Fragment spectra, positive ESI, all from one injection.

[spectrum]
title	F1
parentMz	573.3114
[70.0638, 31]
[110.0710, 23] [C5H8N3+]
[112.0867, 16] [C5H10N3+]
[116.0705, 12] [C5H10NO2+]
[120.0805, 9] [C8H10N+]
[155.0818, 20] [C7H11N2O2+]
[157.1092, 9] [C6H13N4O+]
[169.1089, 27] [C7H13N4O+]
[178.1343, 7] [C10H16N3+]
[183.1496, 19] [C10H19N2O+]
[197.1037, 23] [C8H13N4O2+]
[211.1444, 7] [C11H19N2O2+]
[215.1397, 10] [C10H19N2O3+]
[217.1331, 16] [C13H17N2O+]
[223.1558, 21] [C11H19N4O+]
[251.1513, 12] [C14H21NO3+•]
[413.2300, 9] [C21H29N6O3+]
[573.3138, 100] [precursor]
-> Ion formula C27H41N8O6+; adduct and structure open. Class: Polypeptides. Retention 3.4 min.

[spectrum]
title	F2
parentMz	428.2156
[70.0638, 100]
[84.0436, 23] [C4H6NO+]
[86.0959, 15] [C5H12N+]
[101.0706, 26] [C4H9N2O+]
[104.0523, 15]
[110.0712, 52] [C5H8N3+]
[215.1396, 49] [C10H19N2O3+]
[217.1191, 50] [C9H17N2O4+]
[235.1193, 18]
[266.1253, 19] [C13H18N2O4+•]
[269.1078, 43]
[302.1469, 13]
[314.1720, 29] [C14H24N3O5+]
[363.1783, 14] [C18H25N3O5+•]
[380.1719, 15] [C22H24N2O4+•]
[397.1658, 18]
[422.2144, 63]
[422.8818, 21]
-> Best ion formula, uncertain: C23H30N3O5+. Possibly formed in the source. Retention 3.4 min.

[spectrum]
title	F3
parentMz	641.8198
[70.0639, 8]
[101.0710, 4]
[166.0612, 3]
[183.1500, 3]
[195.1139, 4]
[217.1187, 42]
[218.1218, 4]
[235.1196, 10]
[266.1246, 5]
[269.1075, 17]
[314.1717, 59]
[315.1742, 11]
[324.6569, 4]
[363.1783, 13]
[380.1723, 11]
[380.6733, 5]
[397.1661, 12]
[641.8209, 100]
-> Small ions: 101.0710 C4H9N2O+. No confident formula. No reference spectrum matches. Retention 3.4 min.

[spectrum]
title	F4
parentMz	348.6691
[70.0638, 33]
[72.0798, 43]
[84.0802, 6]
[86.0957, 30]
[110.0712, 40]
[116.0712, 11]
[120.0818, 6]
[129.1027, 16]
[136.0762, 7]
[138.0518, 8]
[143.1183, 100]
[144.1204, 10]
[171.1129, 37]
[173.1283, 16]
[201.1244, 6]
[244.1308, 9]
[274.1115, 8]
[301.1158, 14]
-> Small ions: 143.1183 C7H15N2O+, 136.0762 C8H10NO+, 129.1027 C6H13N2O+, 116.0712 C5H10NO2+, 110.0712 C5H8N3+, 84.0802 C5H10N+. No confident formula. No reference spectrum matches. Retention 3.6 min.

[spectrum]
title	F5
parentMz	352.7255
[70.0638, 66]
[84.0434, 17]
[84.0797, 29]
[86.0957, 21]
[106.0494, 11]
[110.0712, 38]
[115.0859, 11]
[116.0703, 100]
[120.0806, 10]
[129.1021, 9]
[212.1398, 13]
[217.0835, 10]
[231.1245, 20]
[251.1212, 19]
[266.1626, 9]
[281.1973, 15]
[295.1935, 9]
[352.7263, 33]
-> Small ions: 129.1021 C6H13N2O+, 120.0806 C8H10N+, 116.0703 C5H10NO2+, 110.0712 C5H8N3+, 106.0494 C3H8NO3+. No confident formula. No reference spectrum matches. Retention 3.6 min.

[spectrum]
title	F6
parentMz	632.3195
[70.0640, 26]
[84.0802, 21] [C5H10N+]
[127.0866, 15] [C6H11N2O+]
[129.1023, 100] [C6H13N2O+]
[130.1056, 7]
[175.0909, 10] [C7H15N2OS+]
[188.0709, 7]
[205.0981, 12] [C11H13N2O2+]
[260.1443, 6]
[302.1507, 60] [C16H20N3O3+]
[303.1546, 10]
[331.1811, 4]
[632.3223, 98] [precursor]
-> Likely CSCCC(NC(=O)C(C)N)C(=O)NC(CCCCN)C(=O)N1CCCC1C(=O)NC(Cc1c[nH]c2ccccc12)C(=O)O or a close isomer (C30H45N7O6S, [M+H]+). Class: Polypeptides. Retention 3.8 min.
Structure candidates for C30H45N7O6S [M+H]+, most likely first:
CSCCC(NC(=O)C(C)N)C(=O)NC(CCCCN)C(=O)N1CCCC1C(=O)NC(Cc1c[nH]c2ccccc12)C(=O)O 0.70
other 0.30

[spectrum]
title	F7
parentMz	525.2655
[70.0639, 46]
[84.0797, 5]
[86.0962, 18] [C5H12N+]
[110.0707, 5] [C5H8N3+]
[115.0862, 6] [C5H11N2O+]
[116.0704, 4] [C5H10NO2+]
[120.0803, 4] [C8H10N+]
[129.1022, 9] [C6H13N2O+]
[130.0501, 8] [C5H8NO3+]
[147.0765, 30] [C5H11N2O3+]
[169.1343, 7] [C9H17N2O+]
[211.1448, 4] [C11H19N2O2+]
[213.1232, 4] [C10H17N2O3+]
[227.1042, 7] [C11H11N6+]
[229.1547, 6] [C11H21N2O3+]
[244.1295, 100] [C10H18N3O4+]
[245.1315, 16]
[525.2660, 18] [precursor]
-> Ion C23H37N6O8+, likely [M+H]+ of C23H36N6O8; structure open. Class: Polypeptides. Retention 3.9 min.
Structure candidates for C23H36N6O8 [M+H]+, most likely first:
CC(C)CC(NC(=O)CNC(=O)C1CCC(=O)N1)C(=O)N1CCCC1C(=O)NC(CCC(N)=O)C(=O)O (in silico) 0.09
CCC(C)C(NC(=O)CNC(=O)C1CCC(=O)N1)C(=O)N1CCCC1C(=O)NC(CCC(N)=O)C(=O)O (in silico) 0.04
other 0.87

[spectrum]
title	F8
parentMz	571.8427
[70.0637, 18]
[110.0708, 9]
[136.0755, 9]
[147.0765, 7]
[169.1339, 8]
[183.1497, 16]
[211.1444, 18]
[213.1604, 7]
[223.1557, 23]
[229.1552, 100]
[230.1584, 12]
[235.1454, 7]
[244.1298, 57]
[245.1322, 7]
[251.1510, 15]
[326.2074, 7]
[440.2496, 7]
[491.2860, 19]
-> Small ions: 169.1339 C9H17N2O+, 147.0765 C5H11N2O3+, 136.0755 C8H10NO+, 110.0708 C5H8N3+. No confident formula. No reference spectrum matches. Retention 4.3 min.

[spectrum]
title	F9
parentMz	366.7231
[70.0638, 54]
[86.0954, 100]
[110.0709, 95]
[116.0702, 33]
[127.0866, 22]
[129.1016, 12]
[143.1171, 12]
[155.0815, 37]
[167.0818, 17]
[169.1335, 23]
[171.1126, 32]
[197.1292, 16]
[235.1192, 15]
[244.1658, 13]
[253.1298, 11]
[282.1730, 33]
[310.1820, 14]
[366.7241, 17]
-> Small ions: 155.0815 C7H11N2O2+, 127.0866 C6H11N2O+, 116.0702 C5H10NO2+, 110.0709 C5H8N3+. No confident formula. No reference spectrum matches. Retention 4.4 min.

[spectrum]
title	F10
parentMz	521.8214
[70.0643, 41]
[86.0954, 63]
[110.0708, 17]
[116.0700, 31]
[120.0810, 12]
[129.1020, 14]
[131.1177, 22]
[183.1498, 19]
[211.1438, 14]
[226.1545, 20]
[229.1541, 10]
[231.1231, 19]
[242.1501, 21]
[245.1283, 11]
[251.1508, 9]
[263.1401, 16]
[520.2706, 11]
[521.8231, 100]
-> Small ions: 131.1177 C6H15N2O+, 129.1020 C6H13N2O+, 120.0810 C8H10N+, 116.0700 C5H10NO2+, 110.0708 C5H8N3+. No confident formula. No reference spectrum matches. Retention 4.4 min.

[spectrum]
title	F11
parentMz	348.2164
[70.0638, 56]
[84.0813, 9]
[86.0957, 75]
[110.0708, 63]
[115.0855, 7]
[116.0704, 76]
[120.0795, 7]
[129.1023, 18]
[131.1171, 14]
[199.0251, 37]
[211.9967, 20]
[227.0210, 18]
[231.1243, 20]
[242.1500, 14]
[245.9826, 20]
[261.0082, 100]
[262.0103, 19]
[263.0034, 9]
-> Small ions: 129.1023 C6H13N2O+, 116.0704 C5H10NO2+, 110.0708 C5H8N3+, 84.0813 C5H10N+. No confident formula. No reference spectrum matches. Retention 4.4 min.

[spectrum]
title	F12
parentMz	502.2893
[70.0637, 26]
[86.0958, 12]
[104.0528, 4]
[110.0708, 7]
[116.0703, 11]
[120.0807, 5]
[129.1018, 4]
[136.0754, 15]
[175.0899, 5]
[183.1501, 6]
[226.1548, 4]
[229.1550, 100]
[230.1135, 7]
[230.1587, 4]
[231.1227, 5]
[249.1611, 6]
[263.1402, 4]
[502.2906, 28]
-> Small ions: 136.0754 C8H10NO+, 120.0807 C8H10N+, 116.0703 C5H10NO2+, 110.0708 C5H8N3+, 86.0958 C5H12N+. No confident formula. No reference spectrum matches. Retention 4.4 min.

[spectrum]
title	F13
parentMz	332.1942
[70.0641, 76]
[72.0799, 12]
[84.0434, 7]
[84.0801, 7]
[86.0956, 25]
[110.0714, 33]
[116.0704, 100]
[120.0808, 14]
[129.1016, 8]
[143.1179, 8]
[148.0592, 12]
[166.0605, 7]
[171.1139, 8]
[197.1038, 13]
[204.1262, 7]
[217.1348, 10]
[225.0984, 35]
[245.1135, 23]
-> Small ions: 166.0605 C7H8N3O2+, 143.1179 C7H15N2O+, 120.0808 C8H10N+, 116.0704 C5H10NO2+, 110.0714 C5H8N3+. No confident formula. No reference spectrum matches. Retention 4.4 min.

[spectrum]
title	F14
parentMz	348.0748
[88.0749, 3]
[123.0255, 3]
[171.0298, 5] [C8H11S2+]
[199.0247, 35] [C9H11OS2+]
[200.0270, 4]
[211.9961, 25] [C9H8O2S2+•]
[213.0025, 8]
[214.0112, 5]
[227.0193, 21] [C10H11O2S2+]
[245.9837, 16] [C9H10O2S3+•]
[261.0072, 100] [C10H13O2S3+]
[262.0099, 12]
[263.0033, 10]
[348.0753, 16] [precursor]
-> Best ion formula, uncertain: C14H22NO3S3+. Retention 4.5 min.

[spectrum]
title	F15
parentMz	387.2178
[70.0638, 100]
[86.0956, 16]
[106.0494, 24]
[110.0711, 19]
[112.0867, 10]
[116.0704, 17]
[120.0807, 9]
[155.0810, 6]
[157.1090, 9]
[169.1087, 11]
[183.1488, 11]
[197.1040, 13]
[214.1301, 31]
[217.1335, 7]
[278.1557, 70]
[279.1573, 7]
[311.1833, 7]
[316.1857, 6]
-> Small ions: 169.1087 C7H13N4O+, 120.0807 C8H10N+, 116.0704 C5H10NO2+, 112.0867 C5H10N3+, 110.0711 C5H8N3+, 106.0494 C3H8NO3+. No confident formula. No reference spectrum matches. Retention 4.5 min.

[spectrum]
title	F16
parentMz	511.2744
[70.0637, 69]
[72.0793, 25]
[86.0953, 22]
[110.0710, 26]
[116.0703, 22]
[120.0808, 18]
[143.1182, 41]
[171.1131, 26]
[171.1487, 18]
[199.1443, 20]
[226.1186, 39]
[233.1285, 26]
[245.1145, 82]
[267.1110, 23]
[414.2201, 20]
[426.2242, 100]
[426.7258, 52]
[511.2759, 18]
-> Small ions: 171.1131 C8H15N2O2+, 143.1182 C7H15N2O+, 120.0808 C8H10N+, 116.0703 C5H10NO2+, 110.0710 C5H8N3+. No confident formula. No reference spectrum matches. Retention 4.7 min.

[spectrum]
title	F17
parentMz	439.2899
[70.0637, 77]
[72.0799, 7] [C4H10N+]
[86.0956, 42] [C5H12N+]
[98.0597, 7] [C5H8NO+]
[110.0709, 7] [C5H8N3+]
[116.0702, 31] [C5H10NO2+]
[126.0555, 6] [C6H8NO2+]
[183.1497, 65] [C10H19N2O+]
[184.1528, 6]
[211.1445, 46] [C11H19N2O2+]
[212.1478, 5]
[215.1395, 6] [C10H19N2O3+]
[228.1349, 4] [C10H18N3O3+]
[229.1551, 67] [C11H21N2O3+]
[230.1588, 7]
[324.2286, 26] [C17H30N3O3+]
[326.2077, 22] [C16H28N3O4+]
[439.2911, 100] [precursor]
-> Ion C22H39N4O5+, likely [M+H]+ of C22H38N4O5; structure open. Class: Polypeptides. Retention 4.7 min.
Structure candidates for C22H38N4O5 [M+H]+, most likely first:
CC(C)CC(N)C(=O)N1CCCC1C(=O)N1CCCC1C(=O)NC(CC(C)C)C(=O)O 0.04
CCC(C)C(NC(=O)C1CCCN1C(=O)C1CCCN1C(=O)C(N)CC(C)C)C(=O)O (in silico) 0.04
CCC(C)C(N)C(=O)N1CCCC1C(=O)N1CCCC1C(=O)NC(C(=O)O)C(C)CC (in silico) 0.03
CCC(C)C(N)C(=O)N1CCCC1C(=O)N1CCCC1C(=O)NC(CC(C)C)C(=O)O (in silico) 0.03
other 0.86

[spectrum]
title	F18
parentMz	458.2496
[70.0639, 34]
[86.0958, 9] [C5H12N+]
[110.0715, 10] [C5H8N3+]
[112.0866, 18] [C5H10N3+]
[116.0698, 10] [C5H10NO2+]
[127.0870, 10] [C6H11N2O+]
[129.1021, 7] [C6H13N2O+]
[136.0761, 22] [C8H10NO+]
[155.0817, 11] [C7H11N2O2+]
[157.1091, 6] [C6H13N4O+]
[169.1089, 27] [C7H13N4O+]
[197.1043, 12]
[217.1344, 9] [C13H17N2O+]
[229.1556, 7] [C11H21N2O3+]
[244.1669, 6]
[293.1145, 6]
[430.2570, 22] [C21H32N7O3+]
[458.2524, 100] [precursor]
-> Ion C22H32N7O4+, likely [M+H]+ of C22H31N7O4; structure open. Class: Carboxylic acids and derivatives. Retention 4.8 min.
Structure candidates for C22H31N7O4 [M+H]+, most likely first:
N=C(N)NCCCC1NC(=O)C(Cc2ccccc2)NC(=O)C2CCCN2C(=O)CNC1=O (in silico) 0.07
N=C(N)NCCCC1NC(=O)CNC(=O)C(Cc2ccccc2)NC(=O)C2CCCN2C1=O (in silico) 0.03
other 0.90

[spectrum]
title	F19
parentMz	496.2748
[70.0640, 100]
[72.0795, 10]
[86.0957, 18] [C5H12N+]
[110.0711, 12] [C5H8N3+]
[155.0819, 10] [C7H11N2O2+]
[169.1338, 16] [C9H17N2O+]
[183.0777, 11]
[183.1502, 48] [C10H19N2O+]
[185.1649, 11] [C10H21N2O+]
[226.1195, 10] [C10H16N3O3+]
[266.1146, 20]
[351.2035, 75] [C17H27N4O4+]
[352.2070, 12]
[379.1991, 51]
[380.2013, 11]
[389.2182, 15] [C20H29N4O4+]
[478.2674, 12] [C23H36N5O6+]
[496.2766, 31] [precursor]
-> Ion C23H38N5O7+, likely [M+H]+ of C23H37N5O7; structure open. Class: Polypeptides. Retention 4.8 min.
Structure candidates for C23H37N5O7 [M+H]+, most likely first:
CCC(C)C(NC(=O)C1CCCN1C(=O)CNC(=O)C1CCC(=O)N1)C(=O)NC(C(=O)O)C(C)C (in silico) 0.07
CC(C)CC(NC(=O)C1CCCN1C(=O)CNC(=O)C1CCC(=O)N1)C(=O)NC(C(=O)O)C(C)C (in silico) 0.04
other 0.89

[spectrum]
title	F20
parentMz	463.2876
[70.0637, 19]
[72.0798, 25]
[84.0438, 12] [C4H6NO+]
[84.0801, 12] [C5H10N+]
[86.0956, 100] [C5H12N+]
[102.0545, 17] [C4H8NO2+]
[110.0707, 15] [C5H8N3+]
[115.0863, 16] [C5H11N2O+]
[118.0863, 66] [C5H12NO2+]
[129.1019, 44] [C6H13N2O+]
[198.1241, 18] [C9H16N3O2+]
[226.1193, 75] [C10H16N3O3+]
[228.1708, 25] [C11H22N3O2+]
[231.1707, 32] [C11H23N2O3+]
[339.2036, 22]
[348.2081, 17]
[404.7500, 14]
[463.2892, 16]
-> Best ion formula, uncertain: C22H40N4NaO5+. This spectrum alone may not be enough to confirm it. Retention 5.0 min.

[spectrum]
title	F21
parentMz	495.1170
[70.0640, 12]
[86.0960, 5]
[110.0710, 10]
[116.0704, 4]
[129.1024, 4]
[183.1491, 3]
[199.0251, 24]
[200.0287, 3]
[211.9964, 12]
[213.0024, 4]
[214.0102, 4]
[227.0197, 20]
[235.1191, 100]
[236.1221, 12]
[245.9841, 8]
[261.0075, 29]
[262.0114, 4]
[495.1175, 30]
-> Small ions: 110.0710 C5H8N3+, 86.0960 C5H12N+. Ranked ion formulas (unconfirmed): C20H23N4O9S+ (94% of fragment height). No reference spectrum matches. Retention 5.1 min.

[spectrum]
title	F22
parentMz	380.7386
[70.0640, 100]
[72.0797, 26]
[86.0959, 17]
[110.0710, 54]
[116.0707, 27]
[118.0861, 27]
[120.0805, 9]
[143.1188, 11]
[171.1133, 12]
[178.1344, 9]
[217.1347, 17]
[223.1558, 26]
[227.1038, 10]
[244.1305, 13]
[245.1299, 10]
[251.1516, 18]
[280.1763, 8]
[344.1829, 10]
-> Small ions: 171.1133 C8H15N2O2+, 120.0805 C8H10N+, 118.0861 C5H12NO2+, 116.0707 C5H10NO2+, 110.0710 C5H8N3+, 86.0959 C5H12N+. No confident formula. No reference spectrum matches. Retention 5.1 min.

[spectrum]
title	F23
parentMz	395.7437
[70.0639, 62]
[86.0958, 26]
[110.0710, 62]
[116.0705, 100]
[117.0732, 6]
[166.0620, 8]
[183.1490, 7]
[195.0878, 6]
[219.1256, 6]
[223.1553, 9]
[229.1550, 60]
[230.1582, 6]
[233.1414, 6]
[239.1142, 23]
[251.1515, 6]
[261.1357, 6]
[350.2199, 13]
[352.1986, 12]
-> Small ions: 116.0705 C5H10NO2+, 110.0710 C5H8N3+. No confident formula. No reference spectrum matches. Retention 5.7 min.

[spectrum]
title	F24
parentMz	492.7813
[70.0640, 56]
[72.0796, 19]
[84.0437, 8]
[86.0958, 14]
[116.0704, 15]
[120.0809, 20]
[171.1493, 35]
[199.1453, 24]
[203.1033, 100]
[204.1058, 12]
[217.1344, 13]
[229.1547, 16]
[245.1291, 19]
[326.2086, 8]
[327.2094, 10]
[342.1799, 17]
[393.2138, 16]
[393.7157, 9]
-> Small ions: 171.1493 C9H19N2O+, 120.0809 C8H10N+, 116.0704 C5H10NO2+. No confident formula. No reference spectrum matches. Retention 5.7 min.

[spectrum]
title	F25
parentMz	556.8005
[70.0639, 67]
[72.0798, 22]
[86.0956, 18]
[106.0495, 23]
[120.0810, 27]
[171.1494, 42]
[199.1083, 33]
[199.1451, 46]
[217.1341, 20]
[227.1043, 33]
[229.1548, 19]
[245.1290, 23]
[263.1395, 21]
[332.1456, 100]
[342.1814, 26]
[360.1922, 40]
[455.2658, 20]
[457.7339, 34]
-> Small ions: 171.1494 C9H19N2O+, 120.0810 C8H10N+, 106.0495 C3H8NO3+. No confident formula. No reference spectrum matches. Retention 5.8 min.

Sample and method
Organism: Burkholderia
Instrument: impact
Preparation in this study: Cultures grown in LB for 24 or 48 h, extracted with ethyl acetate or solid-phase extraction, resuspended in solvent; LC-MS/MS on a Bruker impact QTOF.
This injection: medium: LB; time: 24 h; extract: solid-phase extraction; strain: Burkholderia cenocepacia J2315
Dataset: Burkholderia trimethoprim LB
Tags: Burkholderia, Trimethoprim
